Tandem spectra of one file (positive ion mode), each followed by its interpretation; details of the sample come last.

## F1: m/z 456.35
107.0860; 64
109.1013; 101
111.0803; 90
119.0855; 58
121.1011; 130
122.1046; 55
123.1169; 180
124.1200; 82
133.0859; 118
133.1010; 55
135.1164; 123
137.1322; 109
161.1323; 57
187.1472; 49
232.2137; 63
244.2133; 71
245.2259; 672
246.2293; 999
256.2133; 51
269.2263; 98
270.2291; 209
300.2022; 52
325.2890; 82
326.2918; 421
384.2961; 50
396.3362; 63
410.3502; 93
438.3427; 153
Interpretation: Small ions: 161.1323 C12H17+, 137.1322 C10H17+, 135.1164 C10H15+, 133.1010 C10H13+, 123.1169 C9H15+, 119.0855 C9H11+, 109.1013 C8H13+, 107.0860 C8H11+. Formula: undetermined. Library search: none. Observed at 388 s.

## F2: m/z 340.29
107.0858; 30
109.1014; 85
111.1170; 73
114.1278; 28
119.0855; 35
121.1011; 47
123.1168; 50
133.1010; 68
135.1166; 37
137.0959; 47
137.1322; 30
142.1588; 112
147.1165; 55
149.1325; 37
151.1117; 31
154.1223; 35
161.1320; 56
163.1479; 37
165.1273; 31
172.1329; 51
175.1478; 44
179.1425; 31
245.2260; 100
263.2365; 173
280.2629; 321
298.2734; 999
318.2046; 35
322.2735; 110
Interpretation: Small ions: 133.1010 C10H13+, 123.1168 C9H15+, 111.1170 C8H15+, 109.1014 C8H13+. Formula: undetermined. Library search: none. Observed at 365 s.

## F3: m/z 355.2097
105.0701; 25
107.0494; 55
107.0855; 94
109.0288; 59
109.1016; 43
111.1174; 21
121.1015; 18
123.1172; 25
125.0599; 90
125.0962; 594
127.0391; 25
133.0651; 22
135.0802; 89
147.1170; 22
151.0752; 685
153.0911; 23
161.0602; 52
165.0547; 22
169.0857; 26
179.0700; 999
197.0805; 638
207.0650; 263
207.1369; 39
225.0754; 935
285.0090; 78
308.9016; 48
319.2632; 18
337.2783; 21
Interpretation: Small ions: 125.0962 C8H13O+, 125.0599 C7H9O2+, 109.0288 C6H5O2+, 107.0855 C8H11+, 107.0494 C7H7O+. Formula: undetermined. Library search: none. Observed at 386 s.

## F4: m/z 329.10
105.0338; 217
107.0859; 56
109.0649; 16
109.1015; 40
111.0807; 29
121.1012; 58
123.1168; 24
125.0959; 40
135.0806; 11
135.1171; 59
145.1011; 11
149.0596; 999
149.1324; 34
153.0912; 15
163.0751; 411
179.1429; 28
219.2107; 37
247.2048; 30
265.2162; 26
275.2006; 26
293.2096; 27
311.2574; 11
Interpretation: Small ions: 135.1171 C10H15+, 107.0859 C8H11+. Formula: undetermined. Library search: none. Observed at 294 s.

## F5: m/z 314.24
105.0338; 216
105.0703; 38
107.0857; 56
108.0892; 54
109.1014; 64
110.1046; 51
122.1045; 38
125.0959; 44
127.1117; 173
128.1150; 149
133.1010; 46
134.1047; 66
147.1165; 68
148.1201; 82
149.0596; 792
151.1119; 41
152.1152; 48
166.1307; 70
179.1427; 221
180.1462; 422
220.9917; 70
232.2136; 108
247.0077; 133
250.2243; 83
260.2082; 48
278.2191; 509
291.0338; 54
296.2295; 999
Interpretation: Ion formula C18H33O4+; adduct and structure open. What was isolated is the M+1 isotope of that ion. Observed at 288 s.

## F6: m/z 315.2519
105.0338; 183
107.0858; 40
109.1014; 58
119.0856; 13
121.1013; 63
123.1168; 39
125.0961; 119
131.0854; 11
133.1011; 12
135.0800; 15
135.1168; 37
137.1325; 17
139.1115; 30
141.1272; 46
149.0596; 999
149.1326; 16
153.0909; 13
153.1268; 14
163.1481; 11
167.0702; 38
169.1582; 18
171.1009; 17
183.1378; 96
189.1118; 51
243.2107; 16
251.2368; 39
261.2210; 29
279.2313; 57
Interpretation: Small ions: 125.0961 C8H13O+, 109.1014 C8H13+. Formula: undetermined. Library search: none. Observed at 321 s.

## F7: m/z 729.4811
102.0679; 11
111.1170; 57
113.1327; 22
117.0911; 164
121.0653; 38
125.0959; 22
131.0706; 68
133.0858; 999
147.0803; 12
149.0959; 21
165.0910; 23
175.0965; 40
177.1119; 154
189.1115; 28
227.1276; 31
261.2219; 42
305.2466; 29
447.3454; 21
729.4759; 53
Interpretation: Small ions: 131.0706 C6H11O3+, 117.0911 C6H13O2+, 111.1170 C8H15+. Formula: undetermined. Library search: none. Observed at 351 s.

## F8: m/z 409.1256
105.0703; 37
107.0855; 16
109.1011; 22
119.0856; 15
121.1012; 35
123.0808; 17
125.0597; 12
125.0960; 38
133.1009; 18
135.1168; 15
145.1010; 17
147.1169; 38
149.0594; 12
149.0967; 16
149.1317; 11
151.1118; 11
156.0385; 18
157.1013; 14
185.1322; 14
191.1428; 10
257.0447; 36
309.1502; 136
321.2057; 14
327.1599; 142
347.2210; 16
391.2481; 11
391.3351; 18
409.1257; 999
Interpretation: Small ions: 157.1013 C12H13+, 151.1118 C10H15O+, 149.1317 C11H17+, 149.0967 C10H13O+, 147.1169 C11H15+, 145.1010 C11H13+, 135.1168 C10H15+, 133.1009 C10H13+, 123.0808 C8H11O+, 119.0856 C9H11+, 109.1011 C8H13+, 107.0855 C8H11+, 105.0703 C8H9+. Formula: undetermined. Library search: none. Observed at 311 s.

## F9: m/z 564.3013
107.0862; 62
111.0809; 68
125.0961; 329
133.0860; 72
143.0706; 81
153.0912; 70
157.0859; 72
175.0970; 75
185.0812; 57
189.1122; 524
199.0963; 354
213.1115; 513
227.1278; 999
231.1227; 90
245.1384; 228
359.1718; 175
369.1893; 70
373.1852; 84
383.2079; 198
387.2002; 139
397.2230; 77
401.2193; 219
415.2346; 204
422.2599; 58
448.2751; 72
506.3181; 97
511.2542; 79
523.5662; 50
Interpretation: Small ions: 143.0706 C7H11O3+, 133.0860 C6H13O3+, 111.0809 C7H11O+, 107.0862 C8H11+. Formula: undetermined. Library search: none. Observed at 250 s.

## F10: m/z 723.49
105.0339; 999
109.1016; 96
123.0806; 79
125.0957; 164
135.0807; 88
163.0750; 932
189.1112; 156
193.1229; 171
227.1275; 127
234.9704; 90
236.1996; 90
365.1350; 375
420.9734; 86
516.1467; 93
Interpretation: Small ions: 135.0807 C9H11O+, 123.0806 C8H11O+, 109.1016 C8H13+. Formula: undetermined. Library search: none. Observed at 329 s.

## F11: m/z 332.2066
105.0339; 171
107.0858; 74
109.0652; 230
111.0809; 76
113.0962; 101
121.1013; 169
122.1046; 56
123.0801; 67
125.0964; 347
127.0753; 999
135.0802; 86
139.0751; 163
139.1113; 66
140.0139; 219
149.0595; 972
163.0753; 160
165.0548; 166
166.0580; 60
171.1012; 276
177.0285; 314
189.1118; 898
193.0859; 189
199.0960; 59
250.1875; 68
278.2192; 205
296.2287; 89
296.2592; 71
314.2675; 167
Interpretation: Small ions: 125.0964 C8H13O+, 113.0962 C7H13O+, 111.0809 C7H11O+, 109.0652 C7H9O+, 107.0858 C8H11+. Formula: undetermined. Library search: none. Observed at 239 s.

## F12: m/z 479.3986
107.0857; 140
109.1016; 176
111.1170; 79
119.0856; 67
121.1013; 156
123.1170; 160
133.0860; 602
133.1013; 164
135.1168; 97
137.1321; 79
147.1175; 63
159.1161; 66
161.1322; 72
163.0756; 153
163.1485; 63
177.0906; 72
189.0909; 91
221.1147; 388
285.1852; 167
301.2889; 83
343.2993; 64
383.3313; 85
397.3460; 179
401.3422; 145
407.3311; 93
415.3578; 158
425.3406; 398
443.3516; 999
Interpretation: Small ions: 163.1485 C12H19+, 161.1322 C12H17+, 159.1161 C12H15+, 147.1175 C11H15+, 137.1321 C10H17+, 135.1168 C10H15+, 133.1013 C10H13+, 133.0860 C6H13O3+, 123.1170 C9H15+, 119.0856 C9H11+, 111.1170 C8H15+, 109.1016 C8H13+, 107.0857 C8H11+. Formula: undetermined. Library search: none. Observed at 399 s.

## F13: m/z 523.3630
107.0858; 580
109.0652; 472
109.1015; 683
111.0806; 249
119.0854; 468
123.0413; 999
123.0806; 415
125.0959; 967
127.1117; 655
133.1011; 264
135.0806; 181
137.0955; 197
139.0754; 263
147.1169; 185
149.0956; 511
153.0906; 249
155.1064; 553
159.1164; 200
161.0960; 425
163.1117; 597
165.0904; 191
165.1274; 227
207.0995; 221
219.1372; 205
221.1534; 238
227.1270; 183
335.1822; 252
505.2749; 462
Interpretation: Small ions: 159.1164 C12H15+, 147.1169 C11H15+, 135.0806 C9H11O+, 133.1011 C10H13+, 123.0806 C8H11O+, 119.0854 C9H11+, 111.0806 C7H11O+, 109.1015 C8H13+, 109.0652 C7H9O+, 107.0858 C8H11+. Formula: undetermined. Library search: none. Observed at 253 s.

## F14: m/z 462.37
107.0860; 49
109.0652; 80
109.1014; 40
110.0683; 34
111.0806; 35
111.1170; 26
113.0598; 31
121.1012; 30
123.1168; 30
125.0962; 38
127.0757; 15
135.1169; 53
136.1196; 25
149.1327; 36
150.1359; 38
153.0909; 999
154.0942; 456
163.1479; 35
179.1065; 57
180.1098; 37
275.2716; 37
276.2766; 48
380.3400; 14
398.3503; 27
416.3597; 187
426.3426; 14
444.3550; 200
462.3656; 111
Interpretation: Small ions: 135.1169 C10H15+, 109.0652 C7H9O+. Formula: undetermined. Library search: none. Observed at 334 s.

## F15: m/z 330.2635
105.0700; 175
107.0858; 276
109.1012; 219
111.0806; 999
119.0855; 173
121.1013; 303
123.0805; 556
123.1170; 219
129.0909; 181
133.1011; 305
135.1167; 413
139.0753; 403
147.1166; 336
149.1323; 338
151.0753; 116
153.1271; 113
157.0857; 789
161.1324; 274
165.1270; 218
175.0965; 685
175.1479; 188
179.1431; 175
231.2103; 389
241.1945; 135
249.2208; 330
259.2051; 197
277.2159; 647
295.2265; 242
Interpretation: Small ions: 123.1170 C9H15+, 123.0805 C8H11O+, 119.0855 C9H11+, 111.0806 C7H11O+, 109.1012 C8H13+, 107.0858 C8H11+, 105.0700 C8H9+. Formula: undetermined. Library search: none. Observed at 336 s.

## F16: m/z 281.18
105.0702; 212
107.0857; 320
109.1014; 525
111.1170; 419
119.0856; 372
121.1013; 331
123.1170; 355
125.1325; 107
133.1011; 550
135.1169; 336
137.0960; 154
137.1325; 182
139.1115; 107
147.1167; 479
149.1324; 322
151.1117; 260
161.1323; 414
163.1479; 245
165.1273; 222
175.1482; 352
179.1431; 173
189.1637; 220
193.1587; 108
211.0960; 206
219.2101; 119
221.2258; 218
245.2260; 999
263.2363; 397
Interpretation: Small ions: 123.1170 C9H15+, 111.1170 C8H15+, 109.1014 C8H13+, 107.0857 C8H11+, 105.0702 C8H9+. Formula: undetermined. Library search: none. Observed at 323 s.

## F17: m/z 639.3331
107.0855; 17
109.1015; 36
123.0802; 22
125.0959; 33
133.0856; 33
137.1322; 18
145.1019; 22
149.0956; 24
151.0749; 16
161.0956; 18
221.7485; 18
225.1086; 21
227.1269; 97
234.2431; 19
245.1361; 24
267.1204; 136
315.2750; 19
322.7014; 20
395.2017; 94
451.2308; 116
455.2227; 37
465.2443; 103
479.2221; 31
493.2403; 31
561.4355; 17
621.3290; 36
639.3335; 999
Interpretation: Small ions: 145.1019 C11H13+, 137.1322 C10H17+, 109.1015 C8H13+, 107.0855 C8H11+. Formula: undetermined. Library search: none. Observed at 273 s.

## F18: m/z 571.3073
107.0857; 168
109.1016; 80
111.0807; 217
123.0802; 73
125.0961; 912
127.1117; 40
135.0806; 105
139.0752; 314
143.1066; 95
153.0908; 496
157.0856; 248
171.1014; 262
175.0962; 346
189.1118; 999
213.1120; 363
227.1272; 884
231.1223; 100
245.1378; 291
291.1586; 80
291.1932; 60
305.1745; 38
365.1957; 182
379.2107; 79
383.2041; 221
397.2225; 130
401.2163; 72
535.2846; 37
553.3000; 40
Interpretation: Small ions: 135.0806 C9H11O+, 125.0961 C8H13O+, 111.0807 C7H11O+, 109.1016 C8H13+, 107.0857 C8H11+. Formula: undetermined. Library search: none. Observed at 279 s.

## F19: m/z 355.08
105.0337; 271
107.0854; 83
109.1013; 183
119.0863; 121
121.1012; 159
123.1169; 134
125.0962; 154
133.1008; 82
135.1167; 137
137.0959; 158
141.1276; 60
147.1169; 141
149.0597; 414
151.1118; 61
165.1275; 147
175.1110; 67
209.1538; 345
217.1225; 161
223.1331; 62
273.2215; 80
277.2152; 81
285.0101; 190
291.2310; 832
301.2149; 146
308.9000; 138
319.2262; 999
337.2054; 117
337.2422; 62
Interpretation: Small ions: 151.1118 C10H15O+, 147.1169 C11H15+, 141.1276 C9H17O+, 135.1167 C10H15+, 133.1008 C10H13+, 125.0962 C8H13O+, 123.1169 C9H15+, 119.0863 C9H11+, 109.1013 C8H13+, 107.0854 C8H11+. Formula: undetermined. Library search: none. Observed at 295 s.

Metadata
Organisms in the study include: Homo sapiens, Felis catus
MS platform: qExactive
Preparation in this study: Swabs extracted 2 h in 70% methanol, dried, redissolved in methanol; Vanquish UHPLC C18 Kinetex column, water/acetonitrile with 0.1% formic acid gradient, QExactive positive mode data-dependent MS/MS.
Extract: 70% methanol swab extract
Method: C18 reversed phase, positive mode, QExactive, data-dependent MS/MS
Project: Fermentation Festival Samples GNPS
Repository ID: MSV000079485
